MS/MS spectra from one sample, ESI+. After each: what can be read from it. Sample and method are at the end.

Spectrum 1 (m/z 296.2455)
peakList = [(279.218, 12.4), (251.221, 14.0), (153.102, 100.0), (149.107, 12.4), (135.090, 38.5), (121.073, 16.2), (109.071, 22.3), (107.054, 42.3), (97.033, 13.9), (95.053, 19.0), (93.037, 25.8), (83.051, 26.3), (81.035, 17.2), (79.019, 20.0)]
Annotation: Losses from the precursor: NH3 to 279.218, CH3NO to 251.221. By mass alone: 81.035 C5H5O+. RT 5.1 min.

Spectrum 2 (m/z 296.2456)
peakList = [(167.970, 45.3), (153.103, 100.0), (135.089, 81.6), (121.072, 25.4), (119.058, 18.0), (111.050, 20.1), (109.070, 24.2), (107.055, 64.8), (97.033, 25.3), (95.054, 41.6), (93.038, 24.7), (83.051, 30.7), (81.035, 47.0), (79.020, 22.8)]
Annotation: By mass alone: 83.051 C5H7O+, 81.035 C5H5O+. RT 5.1 min.

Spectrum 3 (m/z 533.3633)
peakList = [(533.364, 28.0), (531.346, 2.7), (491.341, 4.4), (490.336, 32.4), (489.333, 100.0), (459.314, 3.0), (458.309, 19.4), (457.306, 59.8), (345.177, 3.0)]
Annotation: Tentative formulas, best first: C27H53N2O6S+ 0.22. RT 5.1 min.

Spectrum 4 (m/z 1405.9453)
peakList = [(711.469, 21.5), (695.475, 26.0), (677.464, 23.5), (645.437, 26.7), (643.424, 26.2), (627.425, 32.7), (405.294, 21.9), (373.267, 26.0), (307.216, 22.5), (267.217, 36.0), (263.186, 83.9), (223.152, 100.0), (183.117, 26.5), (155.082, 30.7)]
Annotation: Likely formula C78H132O21 ([M+H]+, ion C78H133O21+). Much of the strong signal is not assigned to this ion. RT 6.2 min.

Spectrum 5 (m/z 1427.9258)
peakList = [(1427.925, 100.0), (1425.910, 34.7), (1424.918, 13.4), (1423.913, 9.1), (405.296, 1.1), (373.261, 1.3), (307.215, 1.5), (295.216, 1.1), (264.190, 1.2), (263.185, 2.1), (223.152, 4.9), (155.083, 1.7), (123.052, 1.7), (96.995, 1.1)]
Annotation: The ion is C78H132NaO21+. This ion alone may not settle the call. RT 6.3 min.

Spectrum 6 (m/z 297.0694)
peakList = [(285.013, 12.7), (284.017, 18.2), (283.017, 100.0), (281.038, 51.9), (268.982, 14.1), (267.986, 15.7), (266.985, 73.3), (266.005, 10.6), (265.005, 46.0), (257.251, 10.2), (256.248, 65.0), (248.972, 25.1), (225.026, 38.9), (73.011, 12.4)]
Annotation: Likely metal adduct ion. RT 6.4 min.

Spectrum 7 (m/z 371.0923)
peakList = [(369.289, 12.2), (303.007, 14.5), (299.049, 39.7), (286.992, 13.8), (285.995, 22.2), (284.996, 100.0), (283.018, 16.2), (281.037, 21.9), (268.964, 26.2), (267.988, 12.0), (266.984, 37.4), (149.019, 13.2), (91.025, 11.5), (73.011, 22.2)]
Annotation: Tentative formulas, best first: C15H19N2O7S+ 0.08. RT 6.4 min.

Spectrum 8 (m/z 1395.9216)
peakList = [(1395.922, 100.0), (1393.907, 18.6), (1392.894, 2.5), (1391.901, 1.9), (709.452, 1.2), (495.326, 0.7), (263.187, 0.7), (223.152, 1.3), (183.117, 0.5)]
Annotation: The ion is C74H132NaO22+. This ion alone may not settle the call. RT 6.4 min.

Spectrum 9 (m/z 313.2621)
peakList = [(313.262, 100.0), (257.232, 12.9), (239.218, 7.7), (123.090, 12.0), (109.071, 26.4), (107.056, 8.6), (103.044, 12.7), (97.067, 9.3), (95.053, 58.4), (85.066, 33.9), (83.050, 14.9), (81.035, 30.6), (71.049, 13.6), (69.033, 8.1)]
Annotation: By mass alone: 85.066 C5H9O+. RT 6.5 min.

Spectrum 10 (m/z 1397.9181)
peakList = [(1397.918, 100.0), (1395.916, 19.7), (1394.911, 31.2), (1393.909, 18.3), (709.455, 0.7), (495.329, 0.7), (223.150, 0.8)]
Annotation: The ion is C77H130NaO20+. This ion alone may not settle the call. RT 6.6 min.

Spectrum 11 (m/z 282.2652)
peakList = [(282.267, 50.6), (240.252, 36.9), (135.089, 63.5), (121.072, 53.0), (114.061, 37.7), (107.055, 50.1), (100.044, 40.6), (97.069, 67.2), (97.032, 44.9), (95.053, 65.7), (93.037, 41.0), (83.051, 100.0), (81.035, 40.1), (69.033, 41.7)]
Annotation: Losses from the precursor: C2H2O to 240.252. By mass alone: 81.035 C5H5O+. RT 6.7 min.

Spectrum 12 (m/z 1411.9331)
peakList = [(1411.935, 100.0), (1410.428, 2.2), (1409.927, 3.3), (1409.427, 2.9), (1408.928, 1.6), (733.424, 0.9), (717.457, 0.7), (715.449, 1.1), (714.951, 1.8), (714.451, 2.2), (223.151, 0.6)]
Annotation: Tentative composition C78H132NaO20+. A better scan would help confirm this. RT 6.8 min.

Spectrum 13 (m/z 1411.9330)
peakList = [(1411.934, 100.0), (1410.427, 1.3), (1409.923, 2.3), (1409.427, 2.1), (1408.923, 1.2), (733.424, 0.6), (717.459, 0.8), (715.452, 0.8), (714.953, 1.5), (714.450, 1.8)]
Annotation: Tentative composition C78H132NaO20+. A better scan would help confirm this. RT 6.8 min.

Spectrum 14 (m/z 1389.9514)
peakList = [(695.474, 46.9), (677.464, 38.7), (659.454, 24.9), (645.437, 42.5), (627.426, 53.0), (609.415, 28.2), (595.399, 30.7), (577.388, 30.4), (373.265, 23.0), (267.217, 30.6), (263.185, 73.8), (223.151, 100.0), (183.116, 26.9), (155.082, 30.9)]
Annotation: The ion is C78H133O20+. Much of the strong signal is not assigned to this ion. RT 6.9 min.

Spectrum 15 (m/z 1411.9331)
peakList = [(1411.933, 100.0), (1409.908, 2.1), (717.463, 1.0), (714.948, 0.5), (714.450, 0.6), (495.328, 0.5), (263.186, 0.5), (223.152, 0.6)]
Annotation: Tentative composition C78H132NaO20+. A better scan would help confirm this. RT 6.9 min.

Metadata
Organism: Cyanobacteria
Instrument: maXis
Study design: Cyanobacteria crude extracts and solid-phase extraction (SPE) fractions were analysed by LC-MS/MS for molecular networking. The runs include extracts, fractions, pooled QC and methanol blanks, with no designed comparison between conditions.
Method: C18 reversed phase, ESI, maXis Q-TOF
Title: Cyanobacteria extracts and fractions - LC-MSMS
